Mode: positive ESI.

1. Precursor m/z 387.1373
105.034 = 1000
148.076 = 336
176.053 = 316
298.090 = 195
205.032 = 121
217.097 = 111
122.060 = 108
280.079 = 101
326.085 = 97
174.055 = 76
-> Likely formula C20H22N2O4S ([M+H]+, ion C20H23N2O4S+). Confidence 0.90. Retention 424 s.
Assigned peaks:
- 105.034: C7H5O+
- 122.060: C7H8NO+
- 148.076: C9H10NO+
- 174.055: C10H8NO2+
- 176.053: C10H10NS+
- 205.032: C11H9O2S+
- 217.097: C12H13N2O2+
- 280.079: C17H14NOS+
- 298.090: C17H16NO2S+ (loss of C3H7NO2)
- 326.085: C18H16NO3S+ (loss of C2H7NO)

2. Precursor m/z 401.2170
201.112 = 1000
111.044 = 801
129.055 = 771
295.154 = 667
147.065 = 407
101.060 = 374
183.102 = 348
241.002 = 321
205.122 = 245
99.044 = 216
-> Tentative composition C20H33O8+. Confidence 0.90. Retention 425 s.
Assigned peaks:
- 99.044: C5H7O2+
- 101.060: C5H9O2+
- 111.044: C6H7O2+
- 129.055: C6H9O3+
- 147.065: C6H11O4+
- 183.102: C10H15O3+
- 201.112: C10H17O4+
- 205.122: C13H17O2+
- 295.154: C16H23O5+

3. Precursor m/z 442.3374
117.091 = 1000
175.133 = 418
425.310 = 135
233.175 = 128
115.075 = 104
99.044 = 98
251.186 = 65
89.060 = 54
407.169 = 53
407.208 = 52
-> Likely PPG (7), CC(O)COC(C)COC(C)COC(C)COC(C)COC(C)COC(C)CO (C21H44O8, [M+NH4]+). Class: Organooxygen compounds. Confidence 0.72. Retention 426 s.
Assigned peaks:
- 89.060: C4H9O2+ (*COC(C)CO)
- 99.044: C5H7O2+
- 115.075: C6H11O2+
- 117.091: C6H13O2+
- 175.133: C9H19O3+
- 233.175: C12H25O4+
- 251.186: C12H27O5+
- 425.310: C21H45O8+ (loss of NH3)
Ranked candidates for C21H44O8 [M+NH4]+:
- PPG (7), CC(O)COC(C)COC(C)COC(C)COC(C)COC(C)COC(C)CO, p=0.72
- CC(O)COCC(C)OCC(C)OCC(C)OCC(C)OCC(C)OCC(C)O, p=0.04
- other, p=0.24

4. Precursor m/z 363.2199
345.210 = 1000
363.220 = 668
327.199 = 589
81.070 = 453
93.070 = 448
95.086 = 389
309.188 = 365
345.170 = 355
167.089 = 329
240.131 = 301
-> Tentative composition C18H35O5S+. This spectrum alone may not be enough to confirm it. Confidence 0.62. Retention 428 s.
Assigned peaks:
- 81.070: C6H9+
- 93.070: C7H9+
- 95.086: C7H11+
- 167.089: C10H15S+
- 309.188: C18H29O2S+ (loss of 3 H2O)
- 327.199: C18H31O3S+ (loss of 2 H2O)
- 345.210: C18H33O4S+ (loss of H2O)
- 363.220: C18H35O5S+ (precursor)

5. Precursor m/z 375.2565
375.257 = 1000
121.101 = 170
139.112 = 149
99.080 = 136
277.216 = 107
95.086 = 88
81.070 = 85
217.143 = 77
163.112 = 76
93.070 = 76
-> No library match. Formula candidates: C20H39O4S+ (score 0.56, explains 100%). The first would be C20H38O4S as [M+H]+. Assuming C20H39O4S+: fragments: 277.216 C18H29O2+, 217.143 C11H21O4+, 163.112 C11H15O+, 139.112 C9H15O+, 121.101 C9H13+, 99.080 C6H11O+, 95.086 C7H11+, 93.070 C7H9+, 81.070 C6H9+. Retention 430 s.

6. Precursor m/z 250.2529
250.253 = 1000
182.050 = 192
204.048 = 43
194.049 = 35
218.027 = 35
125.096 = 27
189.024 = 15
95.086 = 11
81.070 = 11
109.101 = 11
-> Tentative composition C17H32N+. A better scan would help confirm this. Retention 434 s.

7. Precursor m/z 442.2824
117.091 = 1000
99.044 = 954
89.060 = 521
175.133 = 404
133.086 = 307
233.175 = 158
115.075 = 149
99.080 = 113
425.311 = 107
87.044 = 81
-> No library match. Formula: undetermined. Fragments with one fitting formula: 133.086 C6H13O3+, 117.091 C6H13O2+, 115.075 C6H11O2+, 99.080 C6H11O+, 99.044 C5H7O2+, 89.060 C4H9O2+, 87.044 C4H7O2+. Retention 434 s.

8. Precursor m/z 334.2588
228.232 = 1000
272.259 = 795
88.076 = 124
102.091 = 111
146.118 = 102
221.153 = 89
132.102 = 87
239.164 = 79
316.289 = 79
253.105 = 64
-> Tentative composition C17H36NO5+. Confidence 0.90. Retention 439 s.
Assigned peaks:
- 221.153: C14H21O2+
- 228.232: C14H30NO+
- 239.164: C14H23O3+ (loss of C3H13NO2)
- 272.259: C16H34NO2+ (loss of CH2O3)

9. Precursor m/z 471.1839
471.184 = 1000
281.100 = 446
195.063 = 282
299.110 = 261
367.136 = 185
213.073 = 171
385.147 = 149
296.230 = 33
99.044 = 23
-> Likely CC(O)CC(=O)OC(C)CC(=O)OC(C)CC(=O)OC(C)CC(=O)OC(C)CC(=O)O (C20H32O11, [M+Na]+). Class: Carboxylic acids and derivatives. Confidence 0.76. Retention 440 s.
Assigned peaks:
- 99.044: C5H7O2+
- 195.063: C8H12NaO4+
- 213.073: C8H14NaO5+
- 281.100: C12H18NaO6+
- 299.110: C12H20NaO7+
- 367.136: C16H24NaO8+
- 385.147: C16H26NaO9+ (loss of C4H6O2)
- 471.184: C20H32NaO11+ (precursor)
Ranked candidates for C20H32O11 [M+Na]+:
- CC(O)CC(=O)OC(C)CC(=O)OC(C)CC(=O)OC(C)CC(=O)OC(C)CC(=O)O, p=0.76
- other, p=0.24

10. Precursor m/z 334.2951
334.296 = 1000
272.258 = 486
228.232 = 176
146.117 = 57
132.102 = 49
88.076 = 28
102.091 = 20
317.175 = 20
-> Tentatively 2-[2-[decyl-[2-(2-hydroxyethoxy)ethyl]amino]ethoxy]ethanol, CCCCCCCCCCN(CCOCCO)CCOCCO or a related isomer (C18H39NO4, [M+H]+). Confidence 0.51. Retention 440 s.
Assigned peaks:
- 88.076: C4H10NO+
- 102.091: C5H12NO+
- 132.102: C6H14NO2+
- 146.117: C7H16NO2+
- 228.232: C14H30NO+
- 272.258: C16H34NO2+ (loss of C2H6O2)
- 334.296: C18H40NO4+ (precursor)
Ranked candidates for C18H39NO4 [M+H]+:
- 2-[2-[decyl-[2-(2-hydroxyethoxy)ethyl]amino]ethoxy]ethanol, CCCCCCCCCCN(CCOCCO)CCOCCO, p=0.35
- other, p=0.65

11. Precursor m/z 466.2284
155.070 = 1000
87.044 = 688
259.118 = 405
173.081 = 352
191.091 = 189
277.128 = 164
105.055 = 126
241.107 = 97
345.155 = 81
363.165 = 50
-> Likely CC(O)CC(=O)OC(C)CC(=O)OC(C)CC(=O)OC(C)CC(=O)OC(C)CC(=O)O (C20H32O11, [M+NH4]+). Confidence 0.74. Retention 441 s.
Assigned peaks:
- 87.044: C4H7O2+
- 105.055: C4H9O3+
- 155.070: C8H11O3+
- 173.081: C8H13O4+
- 191.091: C8H15O5+
- 241.107: C12H17O5+
- 259.118: C12H19O6+
- 277.128: C12H21O7+
- 345.155: C16H25O8+
- 363.165: C16H27O9+
Ranked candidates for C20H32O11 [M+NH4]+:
- CC(O)CC(=O)OC(C)CC(=O)OC(C)CC(=O)OC(C)CC(=O)OC(C)CC(=O)O, p=0.74
- other, p=0.26

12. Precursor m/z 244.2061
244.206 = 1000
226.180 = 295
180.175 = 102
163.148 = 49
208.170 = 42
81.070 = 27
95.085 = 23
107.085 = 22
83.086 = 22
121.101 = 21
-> The ion is C17H26N+. A better scan would help confirm this. Retention 445 s.

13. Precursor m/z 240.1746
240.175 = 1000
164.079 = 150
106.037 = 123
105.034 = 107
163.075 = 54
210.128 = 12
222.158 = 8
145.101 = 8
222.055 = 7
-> Tentative composition C17H22N+. Another ion of the same compound would help confirm this. Retention 450 s.

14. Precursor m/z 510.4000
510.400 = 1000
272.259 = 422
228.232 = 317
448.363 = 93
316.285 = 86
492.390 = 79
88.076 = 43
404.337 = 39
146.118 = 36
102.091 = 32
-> Likely formula C26H55NO8 ([M+H]+, ion C26H56NO8+). A better scan would help confirm this. Confidence 0.72. Retention 459 s.
Assigned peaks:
- 88.076: C4H10NO+
- 102.091: C5H12NO+
- 146.118: C7H16NO2+
- 228.232: C14H30NO+
- 272.259: C16H34NO2+
- 316.285: C18H38NO3+
- 404.337: C22H46NO5+
- 448.363: C24H50NO6+ (loss of C2H6O2)
- 492.390: C26H54NO7+ (loss of H2O)
- 510.400: C26H56NO8+ (precursor)
Ranked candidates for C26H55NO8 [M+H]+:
- CCCCCCCCCCN(CCOCCOCCOCCO)CCOCCOCCOCCO, p=0.36
- other, p=0.64

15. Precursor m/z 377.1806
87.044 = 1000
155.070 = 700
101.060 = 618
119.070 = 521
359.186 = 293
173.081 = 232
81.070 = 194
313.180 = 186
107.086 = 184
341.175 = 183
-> Tentative composition C17H29O9+. Confidence 0.67. Retention 459 s.
Assigned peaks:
- 81.070: C6H9+
- 87.044: C4H7O2+
- 101.060: C5H9O2+
- 107.086: C8H11+
- 119.070: C5H11O3+
- 155.070: C8H11O3+
- 173.081: C8H13O4+

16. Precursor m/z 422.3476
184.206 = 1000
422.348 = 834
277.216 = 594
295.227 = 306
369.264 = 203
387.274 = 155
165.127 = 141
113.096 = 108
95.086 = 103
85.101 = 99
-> Tentatively CCCCCCCCCCNCCOCCOCCOCCOCCOCCO or a related isomer (C22H47NO6, [M+H]+). Confidence 0.51. Retention 464 s.
Assigned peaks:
- 85.101: C6H13+
- 95.086: C7H11+
- 113.096: C7H13O+
- 165.127: C11H17O+
- 184.206: C12H26N+
- 422.348: C22H48NO6+ (precursor)
Ranked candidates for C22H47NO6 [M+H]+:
- CCCCCCCCCCNCCOCCOCCOCCOCCOCCO, p=0.34
- other, p=0.66

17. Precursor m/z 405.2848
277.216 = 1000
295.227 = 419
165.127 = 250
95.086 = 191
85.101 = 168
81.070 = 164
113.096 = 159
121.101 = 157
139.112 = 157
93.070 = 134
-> A weak lead: MG 18:1;O3, C21H40O7, [M+H]+. Confidence 0.53. Retention 465 s.
Assigned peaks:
- 81.070: C6H9+
- 85.101: C6H13+
- 93.070: C7H9+
- 95.086: C7H11+
- 113.096: C7H13O+
- 121.101: C9H13+
- 139.112: C9H15O+
- 165.127: C11H17O+
- 277.216: C18H29O2+
- 295.227: C18H31O3+

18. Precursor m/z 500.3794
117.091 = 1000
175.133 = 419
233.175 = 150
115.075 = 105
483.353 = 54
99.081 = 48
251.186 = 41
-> Likely PPG (8), CC(O)COC(C)COC(C)COC(C)COC(C)COC(C)COC(C)COC(C)CO (C24H50O9, [M+NH4]+). Class: Organooxygen compounds. Confidence 0.77. Retention 473 s.
Assigned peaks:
- 99.081: C6H11O+
- 115.075: C6H11O2+
- 117.091: C6H13O2+
- 175.133: C9H19O3+
- 233.175: C12H25O4+
- 251.186: C12H27O5+
- 483.353: C24H51O9+ (loss of NH3)
Ranked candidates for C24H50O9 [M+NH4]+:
- PPG (8), CC(O)COC(C)COC(C)COC(C)COC(C)COC(C)COC(C)COC(C)CO, p=0.77
- OCCCOCCCOCCCOCCCOCCCOCCCOCCCOCCCO, p=0.05
- CC(O)COC(C)COC(C)COC(C)COCC(C)OCC(C)OCC(C)OCC(C)O, p=0.04
- other, p=0.14

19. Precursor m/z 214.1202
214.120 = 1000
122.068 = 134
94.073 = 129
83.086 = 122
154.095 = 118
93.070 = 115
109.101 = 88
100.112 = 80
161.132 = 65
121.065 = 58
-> Tentative composition C12H17NNaO+. A better scan would help confirm this. Confidence 0.79. Retention 477 s.
Assigned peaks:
- 83.086: C6H11+
- 93.070: C7H9+
- 100.112: C6H14N+
- 109.101: C8H13+
- 121.065: C8H9O+ (loss of C4H8NNa)
- 161.132: C12H17+ (loss of NNaO)
- 214.120: C12H17NNaO+ (precursor)

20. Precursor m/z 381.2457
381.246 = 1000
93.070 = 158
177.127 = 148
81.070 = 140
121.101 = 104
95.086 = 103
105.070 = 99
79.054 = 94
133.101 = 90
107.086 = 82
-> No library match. Formula candidates: C22H37O3S+ (score 0.52, explains 100%). Assuming C22H37O3S+: fragments: 177.127 C12H17O+, 133.101 C10H13+, 121.101 C9H13+, 107.086 C8H11+, 105.070 C8H9+, 95.086 C7H11+, 93.070 C7H9+, 81.070 C6H9+, 79.054 C6H7+. Retention 478 s.

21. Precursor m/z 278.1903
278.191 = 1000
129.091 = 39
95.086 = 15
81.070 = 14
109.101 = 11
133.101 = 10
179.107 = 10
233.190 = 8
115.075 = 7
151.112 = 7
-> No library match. Formula: undetermined. Fragments with one fitting formula: 133.101 C10H13+, 129.091 C7H13O2+, 115.075 C6H11O2+, 95.086 C7H11+, 81.070 C6H9+. Retention 482 s.

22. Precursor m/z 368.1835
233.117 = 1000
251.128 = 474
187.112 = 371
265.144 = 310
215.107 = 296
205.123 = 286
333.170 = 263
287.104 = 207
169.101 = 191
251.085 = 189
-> Reads as calcium adduct ion (CaC14H31N3O4Na+). Confidence 0.53. Retention 484 s.

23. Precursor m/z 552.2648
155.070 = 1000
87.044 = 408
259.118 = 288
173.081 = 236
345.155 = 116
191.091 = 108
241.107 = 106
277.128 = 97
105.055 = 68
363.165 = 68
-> Likely CC(O)CC(=O)OC(C)CC(=O)OC(C)CC(=O)OC(C)CC(=O)OC(C)CC(=O)OC(C)CC(=O)O (C24H38O13, [M+NH4]+). Class: Carboxylic acids and derivatives. Confidence 0.76. Retention 492 s.
Assigned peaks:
- 87.044: C4H7O2+
- 105.055: C4H9O3+
- 155.070: C8H11O3+
- 173.081: C8H13O4+
- 191.091: C8H15O5+
- 241.107: C12H17O5+
- 259.118: C12H19O6+
- 277.128: C12H21O7+
- 345.155: C16H25O8+
- 363.165: C16H27O9+
Ranked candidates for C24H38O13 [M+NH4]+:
- CC(O)CC(=O)OC(C)CC(=O)OC(C)CC(=O)OC(C)CC(=O)OC(C)CC(=O)OC(C)CC(=O)O, p=0.76
- other, p=0.24

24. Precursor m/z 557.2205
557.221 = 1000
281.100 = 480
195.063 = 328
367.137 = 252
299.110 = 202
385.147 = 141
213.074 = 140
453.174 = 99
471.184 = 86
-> Likely CC(O)CC(=O)OC(C)CC(=O)OC(C)CC(=O)OC(C)CC(=O)OC(C)CC(=O)OC(C)CC(=O)O (C24H38O13, [M+Na]+). Class: Carboxylic acids and derivatives. Confidence 0.79. Retention 493 s.
Assigned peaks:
- 195.063: C8H12NaO4+
- 213.074: C8H14NaO5+
- 281.100: C12H18NaO6+
- 299.110: C12H20NaO7+
- 367.137: C16H24NaO8+
- 385.147: C16H26NaO9+
- 453.174: C20H30NaO10+
- 471.184: C20H32NaO11+ (loss of C4H6O2)
- 557.221: C24H38NaO13+ (precursor)
Ranked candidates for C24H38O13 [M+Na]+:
- CC(O)CC(=O)OC(C)CC(=O)OC(C)CC(=O)OC(C)CC(=O)OC(C)CC(=O)OC(C)CC(=O)O, p=0.79
- other, p=0.21

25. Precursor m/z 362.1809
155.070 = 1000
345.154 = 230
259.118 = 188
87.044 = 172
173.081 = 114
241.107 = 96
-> Tentatively CC1CC(=O)OC(C)CC(=O)OC(C)CC(=O)OC(C)CC(=O)O1 (C16H24O8, [M+NH4]+). Confidence 0.60. Retention 497 s.
Assigned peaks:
- 87.044: C4H7O2+
- 155.070: C8H11O3+
- 173.081: C8H13O4+
- 241.107: C12H17O5+
- 259.118: C12H19O6+
- 345.154: C16H25O8+ (loss of NH3)
Ranked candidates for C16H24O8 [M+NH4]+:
- CC1CC(=O)OC(C)CC(=O)OC(C)CC(=O)OC(C)CC(=O)O1, p=0.60
- other, p=0.40

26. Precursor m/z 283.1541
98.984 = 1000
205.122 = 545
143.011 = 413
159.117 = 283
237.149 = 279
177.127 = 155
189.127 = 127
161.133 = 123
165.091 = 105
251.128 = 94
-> Likely formula C15H22O5 ([M+H]+, ion C15H23O5+). Confidence 0.81. Retention 499 s.
Assigned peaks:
- 159.117: C12H15+
- 161.133: C12H17+
- 165.091: C10H13O2+
- 177.127: C12H17O+
- 189.127: C13H17O+ (loss of C2H6O4)
- 205.122: C13H17O2+ (loss of C2H6O3)
- 237.149: C14H21O3+ (loss of CH2O2)
- 251.128: C14H19O4+ (loss of CH4O)
Ranked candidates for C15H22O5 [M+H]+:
- artemisinin, CC1CCC2C(C)C(=O)OC3OC4(C)CCC1C32OO4, p=0.17
- other, p=0.83

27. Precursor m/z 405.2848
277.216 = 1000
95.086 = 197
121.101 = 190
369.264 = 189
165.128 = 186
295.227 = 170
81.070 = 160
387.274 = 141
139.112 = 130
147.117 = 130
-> A weak lead: MG 18:1;O3, C21H40O7, [M+H]+. Confidence 0.54. Retention 507 s.
Assigned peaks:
- 81.070: C6H9+
- 95.086: C7H11+
- 121.101: C9H13+
- 139.112: C9H15O+
- 147.117: C11H15+
- 165.128: C11H17O+
- 277.216: C18H29O2+
- 295.227: C18H31O3+
- 369.264: C21H37O5+ (loss of 2 H2O)
- 387.274: C21H39O6+ (loss of H2O)

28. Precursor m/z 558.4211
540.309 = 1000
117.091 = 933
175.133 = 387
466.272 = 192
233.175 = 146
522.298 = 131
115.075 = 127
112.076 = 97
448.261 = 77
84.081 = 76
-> The ion is C27H60NO10+. Class: Organooxygen compounds. Confidence 0.99. Retention 518 s.
Assigned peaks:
- 115.075: C6H11O2+
- 117.091: C6H13O2+
- 175.133: C9H19O3+
- 233.175: C12H25O4+

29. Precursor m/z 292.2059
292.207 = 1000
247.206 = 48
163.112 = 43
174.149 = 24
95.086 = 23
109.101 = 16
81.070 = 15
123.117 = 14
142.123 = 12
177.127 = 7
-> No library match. Formula: undetermined. Fragments with one fitting formula: 174.149 C9H20NO2+, 142.123 C8H16NO+, 109.101 C8H13+, 95.086 C7H11+, 81.070 C6H9+. Retention 523 s.

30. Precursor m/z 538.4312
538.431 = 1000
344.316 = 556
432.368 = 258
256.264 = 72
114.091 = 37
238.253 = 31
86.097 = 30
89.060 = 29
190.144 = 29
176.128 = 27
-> Likely formula C28H59NO8 ([M+H]+, ion C28H60NO8+). Confidence 0.80. Retention 527 s.
Assigned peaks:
- 86.097: C5H12N+
- 114.091: C6H12NO+
- 176.128: C8H18NO3+
- 190.144: C9H20NO3+
- 238.253: C16H32N+
- 256.264: C16H34NO+
- 344.316: C20H42NO3+
- 432.368: C24H50NO5+
- 538.431: C28H60NO8+ (precursor)
Ranked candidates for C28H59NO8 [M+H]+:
- CCCCCCCCCCCCN(CCOCCOCCOCCO)CCOCCOCCOCCO, p=0.17
- CCCCCCCCCCCCN(CCOCCOCCO)CCOCCOCCOCCOCCO (in silico), p=0.15
- other, p=0.68

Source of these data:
Source given for the study: environmental samples
Instrument: Q Exactive
Study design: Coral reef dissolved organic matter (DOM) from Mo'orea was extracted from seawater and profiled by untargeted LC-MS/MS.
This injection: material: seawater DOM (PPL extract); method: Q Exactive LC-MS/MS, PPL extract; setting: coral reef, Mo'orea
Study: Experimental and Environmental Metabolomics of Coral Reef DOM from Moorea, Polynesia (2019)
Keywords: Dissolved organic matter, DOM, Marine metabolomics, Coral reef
